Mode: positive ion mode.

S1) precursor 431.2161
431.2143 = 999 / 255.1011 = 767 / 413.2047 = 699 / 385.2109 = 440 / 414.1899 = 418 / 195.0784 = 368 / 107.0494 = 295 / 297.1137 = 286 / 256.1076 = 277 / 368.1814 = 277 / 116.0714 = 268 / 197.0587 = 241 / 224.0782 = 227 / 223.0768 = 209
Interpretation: Best ion formula, uncertain: C23H31N2O6+. A better scan would help confirm this. Estimated probability 0.77. RT 2.5 min.
Peak assignments: 107.0494 = C7H7O+; 197.0587 = C13H9O2+; 224.0782 = C10H12N2O4+•; 255.1011 = C16H15O3+; 256.1076 = C16H16O3+•; 297.1137 = C21H15NO+•; 385.2109 = C22H29N2O4+; 413.2047 = C23H29N2O5+; 414.1899 = C23H28NO6+; 431.2143 = C23H31N2O6+ precursor

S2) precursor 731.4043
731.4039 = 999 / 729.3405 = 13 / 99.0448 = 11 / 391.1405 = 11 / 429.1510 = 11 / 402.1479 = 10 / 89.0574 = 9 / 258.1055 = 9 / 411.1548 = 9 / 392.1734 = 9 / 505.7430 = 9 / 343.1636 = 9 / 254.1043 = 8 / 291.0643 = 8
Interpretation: Best ion formula, uncertain: C31H64NaO17+. This ion alone may not settle the call. RT 2.6 min.

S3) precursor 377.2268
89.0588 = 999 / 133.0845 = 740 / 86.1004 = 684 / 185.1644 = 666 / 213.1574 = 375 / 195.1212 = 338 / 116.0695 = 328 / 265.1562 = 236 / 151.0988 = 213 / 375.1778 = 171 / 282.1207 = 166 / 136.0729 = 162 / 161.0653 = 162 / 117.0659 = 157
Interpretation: Fragments with one fitting formula: 116.0695 C5H10NO2+, 89.0588 C4H9O2+. Possible markers: 89.0588 (polyethylene glycol unit). RT 2.6 min.

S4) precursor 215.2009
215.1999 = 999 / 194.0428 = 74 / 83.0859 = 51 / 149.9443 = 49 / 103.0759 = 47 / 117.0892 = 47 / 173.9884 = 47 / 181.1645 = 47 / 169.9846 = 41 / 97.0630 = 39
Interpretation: Ion C13H27O2+, likely [M+H]+ of C13H26O2; structure open. RT 6.5 min.

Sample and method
Organism or sample type: Homo sapiens
Acquired on: maXis
Run details: clinical group: liver cirrhosis; method: reverse phase C18, ESI positive, maXis II; material: feces; extract: methanol-water (1:1)
Project: twin study
MassIVE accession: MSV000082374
